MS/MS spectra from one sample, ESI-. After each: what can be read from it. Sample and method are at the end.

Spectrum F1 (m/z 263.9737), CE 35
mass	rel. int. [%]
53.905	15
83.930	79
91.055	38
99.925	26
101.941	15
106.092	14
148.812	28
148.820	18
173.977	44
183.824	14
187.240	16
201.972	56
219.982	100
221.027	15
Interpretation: Likely inorganic or metal-containing ion. Retention time: 489 s.

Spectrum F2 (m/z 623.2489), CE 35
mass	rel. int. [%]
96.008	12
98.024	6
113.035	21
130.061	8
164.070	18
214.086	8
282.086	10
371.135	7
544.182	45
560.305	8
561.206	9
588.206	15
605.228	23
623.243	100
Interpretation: Tentative composition C30H35N6O9-. Retention time: 493 s.
Peak formulas, by exact mass: 623.243 = precursor; 588.206 = C30H30N5O8- (loss of H2O + NH3); 561.206 = C28H29N6O7- (loss of C2H6O2); 371.135 = C18H19N4O5-; 282.086 = C15H12N3O3-; 214.086 = C13H12NO2-; 164.070 = C9H10NO2-; 130.061 = C4H8N3O2-; 113.035 = C4H5N2O2-; 98.024 = C4H4NO2-; 96.008 = C4H2NO2-

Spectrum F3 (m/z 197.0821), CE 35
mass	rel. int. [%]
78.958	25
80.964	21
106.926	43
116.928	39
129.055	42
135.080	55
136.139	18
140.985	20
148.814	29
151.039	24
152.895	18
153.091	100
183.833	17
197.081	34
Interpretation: The ion is C10H13O4-. Retention time: 493 s.

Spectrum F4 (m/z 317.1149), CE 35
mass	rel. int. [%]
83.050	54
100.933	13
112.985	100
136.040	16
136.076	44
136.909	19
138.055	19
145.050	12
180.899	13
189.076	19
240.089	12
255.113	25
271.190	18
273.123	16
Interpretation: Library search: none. Formula: undetermined. The spectrum may be mixed. Retention time: 496 s.

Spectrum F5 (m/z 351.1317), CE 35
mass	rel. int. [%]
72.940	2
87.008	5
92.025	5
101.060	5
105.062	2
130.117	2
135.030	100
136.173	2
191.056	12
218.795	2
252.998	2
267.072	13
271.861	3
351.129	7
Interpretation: Tentative composition C15H19N4O6-. Retention time: 496 s.
Peak formulas, by exact mass: 351.129 = precursor; 267.072 = C10H11N4O5- (loss of C5H8O); 191.056 = C8H7N4O2-; 135.030 = C5H3N4O-; 101.060 = C5H9O2-; 92.025 = C4H2N3-; 87.008 = C3H3O3-

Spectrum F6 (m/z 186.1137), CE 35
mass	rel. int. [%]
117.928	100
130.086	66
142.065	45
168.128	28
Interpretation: Likely formula C9H17NO3 ([M-H]-, ion C9H16NO3-). Much of the strong signal is not assigned to this ion. Retention time: 496 s.

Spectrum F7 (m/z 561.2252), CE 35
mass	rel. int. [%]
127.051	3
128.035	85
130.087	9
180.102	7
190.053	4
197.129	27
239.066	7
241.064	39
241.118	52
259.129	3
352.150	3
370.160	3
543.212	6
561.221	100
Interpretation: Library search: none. Tentative formulas, best first: C31H33N2O8-, score 0.69. If right, neutral C31H34N2O8, [M-H]-. Under C31H33N2O8-: fragment formulas: 543.212 C31H31N2O7-, 241.118 C11H17N2O4-, 239.066 C10H11N2O5-, 197.129 C10H17N2O2-, 180.102 C10H14NO2-, 130.087 C6H12NO2-, 128.035 C5H6NO3-. Retention time: 501 s.

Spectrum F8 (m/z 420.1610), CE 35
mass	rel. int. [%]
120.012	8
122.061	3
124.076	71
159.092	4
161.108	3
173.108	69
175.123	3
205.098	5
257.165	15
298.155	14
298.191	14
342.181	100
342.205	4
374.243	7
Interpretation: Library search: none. Tentative formulas, best first: C20H26N3O5S-, score 0.53. If right, neutral C20H27N3O5S, [M-H]-. Under C20H26N3O5S-: assigned ions: 342.181 C19H24N3O3-, 298.191 C18H24N3O-, 298.155 C17H20N3O2-, 257.165 C16H21N2O-, 205.098 C11H13N2O2-, 173.108 C11H13N2-, 159.092 C10H11N2-, 124.076 C7H10NO-, 120.012 C3H6NO2S-. Retention time: 503 s.

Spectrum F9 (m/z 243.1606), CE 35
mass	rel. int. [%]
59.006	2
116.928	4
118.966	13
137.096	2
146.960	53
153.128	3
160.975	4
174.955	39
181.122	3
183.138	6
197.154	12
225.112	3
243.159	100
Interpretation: Tentative composition C13H23O4-. Another ion of the same compound would help confirm this. Retention time: 503 s.

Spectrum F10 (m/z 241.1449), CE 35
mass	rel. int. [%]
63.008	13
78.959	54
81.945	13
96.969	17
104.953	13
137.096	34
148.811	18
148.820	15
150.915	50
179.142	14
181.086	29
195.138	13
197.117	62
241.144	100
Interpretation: Tentative composition C13H21O4-. The spectrum may be mixed. Retention time: 503 s.

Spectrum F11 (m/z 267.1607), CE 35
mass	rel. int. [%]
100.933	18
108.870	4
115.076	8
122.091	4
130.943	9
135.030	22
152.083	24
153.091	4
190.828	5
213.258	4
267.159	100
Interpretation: Tentative composition C15H23O4-. Retention time: 506 s.

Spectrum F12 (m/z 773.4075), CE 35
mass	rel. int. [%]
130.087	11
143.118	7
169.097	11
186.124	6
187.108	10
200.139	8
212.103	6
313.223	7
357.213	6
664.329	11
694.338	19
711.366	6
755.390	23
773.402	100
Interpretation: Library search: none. Formula: undetermined. Losses from the precursor: H2O to 755.390. Retention time: 508 s.

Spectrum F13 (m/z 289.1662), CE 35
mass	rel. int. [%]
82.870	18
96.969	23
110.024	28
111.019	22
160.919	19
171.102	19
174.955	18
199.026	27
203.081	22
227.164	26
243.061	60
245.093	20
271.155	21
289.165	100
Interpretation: Tentative composition C14H25O6-. A better scan would help confirm this. Much of the strong signal is not assigned to this ion. Retention time: 510 s.

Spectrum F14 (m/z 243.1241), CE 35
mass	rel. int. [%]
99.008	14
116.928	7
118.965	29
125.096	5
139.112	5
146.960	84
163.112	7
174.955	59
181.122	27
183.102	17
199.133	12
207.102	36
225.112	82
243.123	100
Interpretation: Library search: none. Formula: undetermined. Losses from the precursor: H2O to 225.112, 2 H2O to 207.102, CO2 to 199.133, C2H4O2 to 183.102. Retention time: 513 s.

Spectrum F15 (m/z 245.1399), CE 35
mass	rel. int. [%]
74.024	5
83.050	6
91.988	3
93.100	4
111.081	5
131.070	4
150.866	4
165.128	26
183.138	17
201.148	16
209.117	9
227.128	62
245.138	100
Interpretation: Tentatively 5-hydroxydodecanedioic acid, O=C(O)CCCCCCC(O)CCCC(=O)O or a related isomer (C12H22O5, [M-H]-). Retention time: 515 s.
Chance of each structure for C12H22O5 [M-H]-: 5-hydroxydodecanedioic acid, O=C(O)CCCCCCC(O)CCCC(=O)O: 20%; 6-hydroxydodecanedioic acid, O=C(O)CCCCCC(O)CCCCC(=O)O: 16%; 4-hydroxydodecanedioic acid, O=C(O)CCCCCCCC(O)CCC(=O)O (in silico): 6%; none of these: 58%
Peak formulas, by exact mass: 245.138 = precursor; 227.128 = C12H19O4- (loss of H2O); 209.117 = C12H17O3- (loss of 2 H2O); 201.148 = C11H21O3- (loss of CO2); 183.138 = C11H19O2- (loss of CH2O3); 165.128 = C11H17O- (loss of CH4O4); 131.070 = C6H11O3-; 111.081 = C7H11O-; 83.050 = C5H7O-

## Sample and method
Organism: Homo sapiens
Mass spectrometer: Thermo Fusion Tribrid Orbitrap
Material: colon biopsy
Clinical group: ulcerative colitis
Treatment: before FMT-AID
This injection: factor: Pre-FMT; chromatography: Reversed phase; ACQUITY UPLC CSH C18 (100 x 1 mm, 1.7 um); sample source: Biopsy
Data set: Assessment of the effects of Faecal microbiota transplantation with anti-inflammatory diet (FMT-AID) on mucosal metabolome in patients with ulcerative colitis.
